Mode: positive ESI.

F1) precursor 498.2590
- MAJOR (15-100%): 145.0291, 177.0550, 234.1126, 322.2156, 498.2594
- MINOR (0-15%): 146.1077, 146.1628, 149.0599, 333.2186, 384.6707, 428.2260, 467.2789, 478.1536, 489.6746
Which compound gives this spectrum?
Likely Di-feruloyl-spermidine, COc1cc(C=CC(=O)NCCCCNCCCNC(=O)C=Cc2ccc(O)c(OC)c2)ccc1O or a close isomer (C27H35N3O6, [M+H]+). RT = 3.1 min.
Ranked candidates for C27H35N3O6 [M+H]+: 37% Di-feruloyl-spermidine, COc1cc(C=CC(=O)NCCCCNCCCNC(=O)C=Cc2ccc(O)c(OC)c2)ccc1O; 6% COc1cc(C=CC(=O)NCCCN(CCCCN)C(=O)C=Cc2ccc(O)c(OC)c2)ccc1O; 5% COc1cc(C=CC(=O)NCCCCN(CCCN)C(=O)C=Cc2ccc(O)c(OC)c2)ccc1O; 4% COc1cc(C=CC(=O)N(CCCCNCCCN)C(=O)C=Cc2ccc(O)c(OC)c2)ccc1O; 48% not listed
Peaks: 145.0291 C9H5O2+; 149.0599 C9H9O2+; 177.0550 C10H9O3+; 234.1126 C13H16NO3+; 322.2156 C22H28NO+; 333.2186 C22H27N3+•; 498.2594 C27H36N3O6+ precursor

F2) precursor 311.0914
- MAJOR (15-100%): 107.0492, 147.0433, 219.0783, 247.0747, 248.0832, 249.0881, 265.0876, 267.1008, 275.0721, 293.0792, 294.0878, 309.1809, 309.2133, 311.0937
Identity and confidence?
Neutral losses: CO2 to 267.1008, CH2O2 + H2O to 247.0747. Small ions: 107.0492 C7H7O+. No confident formula. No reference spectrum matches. RT = 3.1 min

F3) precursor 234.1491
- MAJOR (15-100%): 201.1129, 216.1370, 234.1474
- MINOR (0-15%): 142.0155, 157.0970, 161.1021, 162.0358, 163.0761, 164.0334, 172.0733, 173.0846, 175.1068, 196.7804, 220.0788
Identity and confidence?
Ion formula probably C14H20NO2+. RT = 3.2 min

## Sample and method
Organism: Mus musculus
MS platform: maXis
Title: CalTech murine model autism study
